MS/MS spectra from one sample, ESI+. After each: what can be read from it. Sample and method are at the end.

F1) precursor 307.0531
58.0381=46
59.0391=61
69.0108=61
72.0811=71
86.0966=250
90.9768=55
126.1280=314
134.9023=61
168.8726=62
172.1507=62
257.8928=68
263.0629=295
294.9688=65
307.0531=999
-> Mass differences fit CO2 to 263.0629. Low-mass fragments fit 86.0966 C5H12N+, 72.0811 C4H10N+. Eluted at 235 s.

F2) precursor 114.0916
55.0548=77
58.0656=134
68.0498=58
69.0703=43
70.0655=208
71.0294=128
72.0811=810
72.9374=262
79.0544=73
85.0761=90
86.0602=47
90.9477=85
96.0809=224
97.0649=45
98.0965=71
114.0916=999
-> C6H12NO+; most likely C6H11NO as [M+H]+. No structure assigned. Eluted at 224 s.
Ranked candidates for C6H11NO [M+H]+: 3-iminohexan-2-one, CCCC(=N)C(C)=O: 8%; 2-Acetylpyrrolidine, CC(=O)C1CCCN1: 5%; 5-iminohexan-2-one, CC(=N)CCC(C)=O: 3%; not listed: 84%
Peak assignments: 114.0916 C6H12NO+ precursor; 97.0649 C6H9O+ (loss of NH3); 96.0809 C6H10N+ (loss of H2O); 86.0602 C4H8NO+ (loss of C2H4); 79.0544 C6H7+ (loss of H2O + NH3); 72.0811 C4H10N+ (loss of C2H2O); 70.0655 C4H8N+ (loss of C2H4O); 69.0703 C5H9+ (loss of CH3NO); 68.0498 C4H6N+ (loss of C2H6O); 58.0656 C3H8N+ (loss of C3H4O); 55.0548 C4H7+ (loss of C2H5NO)

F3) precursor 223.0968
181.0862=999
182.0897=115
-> The ion is C12H15O4+. Eluted at 234 s.
Ranked candidates for C12H16O5 [M+H-H2O]+: CMPF, CCCc1oc(CCC(=O)O)c(C(=O)O)c1C: 30%; not listed: 70%
Peak assignments: 181.0862 C10H13O3+ (loss of C2H2O)

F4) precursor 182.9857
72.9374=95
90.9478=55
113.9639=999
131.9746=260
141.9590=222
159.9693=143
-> Likely inorganic or metal-containing ion. Eluted at 236 s.

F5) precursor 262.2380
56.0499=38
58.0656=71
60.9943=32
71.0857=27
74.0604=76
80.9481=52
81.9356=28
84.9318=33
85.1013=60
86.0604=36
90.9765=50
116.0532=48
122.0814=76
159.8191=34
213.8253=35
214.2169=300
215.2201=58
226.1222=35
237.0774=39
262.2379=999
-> C14H32NO3+; most likely C14H31NO3 as [M+H]+. No structure assigned. Eluted at 226 s.
Ranked candidates: 2-hydroxymyristate, CCCCCCCCCCCCC(O)C(=O)O as [M+NH4]+: 9%; 2-(dipentylamino)-2-(hydroxymethyl)propane-1,3-diol, CCCCCN(CCCCC)C(CO)(CO)CO as [M+H]+: 4%; not listed: 87%
Peak assignments: 262.2379 C14H32NO3+ precursor; 214.2169 C13H28NO+ (loss of CH4O2); 122.0814 C4H12NO3+ (loss of C10H20); 86.0604 C4H8NO+ (loss of C10H24O2); 85.1013 C6H13+ (loss of C8H19NO3); 74.0604 C3H8NO+ (loss of C11H24O2); 71.0857 C5H11+ (loss of C9H21NO3); 58.0656 C3H8N+; 56.0499 C3H6N+

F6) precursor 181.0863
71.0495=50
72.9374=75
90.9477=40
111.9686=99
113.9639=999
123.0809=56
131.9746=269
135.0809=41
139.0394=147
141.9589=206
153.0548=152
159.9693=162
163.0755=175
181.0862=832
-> Ion formula probably C10H13O3+. Some main peaks are unassigned, so the spectrum may be mixed. Eluted at 234 s.

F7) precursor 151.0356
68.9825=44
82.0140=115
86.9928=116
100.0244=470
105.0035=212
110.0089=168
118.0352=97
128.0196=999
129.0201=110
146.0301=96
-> Probably not a sample metabolite as such: magnesium adduct ion, MgC5H7N2O2+. Eluted at 221 s.

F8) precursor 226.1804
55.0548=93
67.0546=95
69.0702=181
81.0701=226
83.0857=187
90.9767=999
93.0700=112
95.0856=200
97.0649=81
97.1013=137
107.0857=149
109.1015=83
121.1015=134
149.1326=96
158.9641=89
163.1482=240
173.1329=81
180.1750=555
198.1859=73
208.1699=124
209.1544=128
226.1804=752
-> Ion formula probably C13H24NO2+. Eluted at 228 s.
Peak assignments: 226.1804 C13H24NO2+ precursor; 209.1544 C13H21O2+ (loss of NH3); 208.1699 C13H22NO+ (loss of H2O); 198.1859 C12H24NO+ (loss of CO); 180.1750 C12H22N+ (loss of CH2O2); 173.1329 C13H17+ (loss of 2 H2O + NH3); 163.1482 C12H19+ (loss of CH5NO2); 149.1326 C11H17+ (loss of C2H7NO2); 121.1015 C9H13+ (loss of C4H11NO2); 109.1015 C8H13+ (loss of C5H11NO2); 107.0857 C8H11+ (loss of C5H13NO2); 97.1013 C7H13+ (loss of C6H11NO2); 97.0649 C6H9O+ (loss of C7H15NO); 95.0856 C7H11+ (loss of C6H13NO2); 93.0700 C7H9+ (loss of C6H15NO2); 83.0857 C6H11+ (loss of C7H13NO2); 81.0701 C6H9+ (loss of C7H15NO2); 69.0702 C5H9+ (loss of C8H15NO2); 67.0546 C5H7+ (loss of C8H17NO2); 55.0548 C4H7+ (loss of C9H17NO2)
